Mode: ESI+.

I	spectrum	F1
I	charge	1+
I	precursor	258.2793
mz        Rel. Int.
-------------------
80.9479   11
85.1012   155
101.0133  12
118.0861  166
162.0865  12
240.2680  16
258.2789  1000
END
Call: Composition C16H36NO+; not identified further. This scan alone may not settle the call. It comes off at 5.3 min.

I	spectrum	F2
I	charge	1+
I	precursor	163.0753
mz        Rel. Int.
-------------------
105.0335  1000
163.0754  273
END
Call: C10H11O2+; most likely C10H10O2 as [M+H]+. No structure assigned. It comes off at 5.3 min.
Fragment ions: 163.0754 = C10H11O2+ (precursor); 105.0335 = C7H5O+ (C3H6O lost)
Chance of each structure for C10H10O2 [M+H]+: Allyl benzoate, C=CCOC(=O)c1ccccc1, p=33%; Benzoylacetone, CC(=O)CC(=O)c1ccccc1, p=8%; something else, p=59%

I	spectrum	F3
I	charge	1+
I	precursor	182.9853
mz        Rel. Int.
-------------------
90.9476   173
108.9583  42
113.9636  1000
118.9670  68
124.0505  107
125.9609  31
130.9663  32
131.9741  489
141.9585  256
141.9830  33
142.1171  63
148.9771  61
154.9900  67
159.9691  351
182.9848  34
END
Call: Reads as inorganic or metal-containing ion. It comes off at 5.3 min.

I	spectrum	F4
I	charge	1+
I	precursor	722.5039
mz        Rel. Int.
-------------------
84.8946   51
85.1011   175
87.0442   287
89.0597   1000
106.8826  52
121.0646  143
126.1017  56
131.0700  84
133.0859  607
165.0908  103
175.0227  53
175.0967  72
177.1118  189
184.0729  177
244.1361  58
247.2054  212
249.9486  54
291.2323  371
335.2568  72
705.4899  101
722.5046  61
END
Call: [M+NH4]+ of C37H68O12; a weak lead is CCCCCCCCCc1ccc(OCCOCCOCCOCCOCCOCCOCCOCCOCCOCCOCCO)cc1 or something close to it. It comes off at 5.4 min.
Fragment ions: 722.5046 = C37H72NO12+ (precursor); 335.2568 = C21H35O3+; 291.2323 = C19H31O2+; 247.2054 = C17H27O+; 184.0729 = C9H12O4+•; 177.1118 = C8H17O4+; 175.0967 = C8H15O4+; 165.0908 = C10H13O2+; 133.0859 = C6H13O3+; 131.0700 = C6H11O3+; 121.0646 = C8H9O+; 89.0597 = C4H9O2+; 87.0442 = C4H7O2+; 85.1011 = C6H13+
Chance of each structure for C37H68O12 [M+NH4]+: CCCCCCCCCc1ccc(OCCOCCOCCOCCOCCOCCOCCOCCOCCOCCOCCO)cc1, p=37%; CCCCCCC(C)(C)c1ccc(OCCOCCOCCOCCOCCOCCOCCOCCOCCOCCOCCO)cc1, p=11%; CCC(C)CCC(CC)c1ccc(OCCOCCOCCOCCOCCOCCOCCOCCOCCOCCOCCO)cc1, p=6%; something else, p=46%

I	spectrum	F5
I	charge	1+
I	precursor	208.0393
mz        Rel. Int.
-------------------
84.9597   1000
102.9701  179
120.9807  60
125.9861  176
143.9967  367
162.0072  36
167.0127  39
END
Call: Probably not a sample metabolite as such: calcium adduct ion, CaC7H10N3O2+. It comes off at 5.4 min.

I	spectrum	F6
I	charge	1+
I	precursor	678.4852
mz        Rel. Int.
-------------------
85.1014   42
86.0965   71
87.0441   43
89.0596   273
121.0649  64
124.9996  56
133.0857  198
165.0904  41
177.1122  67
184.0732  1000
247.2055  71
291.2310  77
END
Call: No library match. No formula scored well. Fragments with one fitting formula: 133.0857 C6H13O3+, 121.0649 C8H9O+, 89.0596 C4H9O2+, 86.0965 C5H12N+. Often a marker: 133.0857 (polyethylene glycol unit), 89.0596 (polyethylene glycol unit); isomers are possible. It comes off at 5.4 min.

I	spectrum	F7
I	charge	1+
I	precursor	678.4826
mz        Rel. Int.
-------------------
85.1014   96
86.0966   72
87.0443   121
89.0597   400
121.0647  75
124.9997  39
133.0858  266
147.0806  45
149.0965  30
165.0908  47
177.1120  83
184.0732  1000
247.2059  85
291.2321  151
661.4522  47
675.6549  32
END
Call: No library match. No formula scored well. Fragments with one fitting formula: 133.0858 C6H13O3+, 121.0647 C8H9O+, 89.0597 C4H9O2+, 87.0443 C4H7O2+, 86.0966 C5H12N+, 85.1014 C6H13+. Often a marker: 133.0858 (polyethylene glycol unit), 89.0597 (polyethylene glycol unit); isomers are possible. It comes off at 5.4 min.

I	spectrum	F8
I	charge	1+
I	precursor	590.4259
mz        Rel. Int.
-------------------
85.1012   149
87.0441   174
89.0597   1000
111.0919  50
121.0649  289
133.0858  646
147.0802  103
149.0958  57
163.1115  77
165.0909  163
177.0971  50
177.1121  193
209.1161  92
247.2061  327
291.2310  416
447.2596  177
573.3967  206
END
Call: [M+NH4]+ of C31H56O9; a weak lead is CCCCCCCCCc1ccc(OCCOCCOCCOCCOCCOCCOCCOCCO)cc1 or something close to it. It comes off at 5.4 min.
Fragment ions: 447.2596 = C22H39O9+; 291.2310 = C19H31O2+; 247.2061 = C17H27O+; 165.0909 = C10H13O2+; 163.1115 = C11H15O+; 149.0958 = C10H13O+; 147.0802 = C10H11O+; 121.0649 = C8H9O+; 87.0441 = C4H7O2+; 85.1012 = C6H13+
Chance of each structure for C31H56O9 [M+NH4]+: CCCCCCCCCc1ccc(OCCOCCOCCOCCOCCOCCOCCOCCO)cc1, p=30%; CCCCCCC(C)(C)c1ccc(OCCOCCOCCOCCOCCOCCOCCOCCO)cc1, p=20%; something else, p=50%

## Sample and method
Source: Tunicata
Mass spectrometer: Q Exactive
Preparation in this study: Frozen tunicate tissue extracted with dichloromethane-methanol (2:1); reverse phase C18 LC, ESI positive, Q Exactive.
Sample: material: tunicate tissue; strain: Didemnum sp - Orange; method: C18 reverse phase, ESI positive, Q Exactive; extract: dichloromethane-methanol (2:1)
Dataset: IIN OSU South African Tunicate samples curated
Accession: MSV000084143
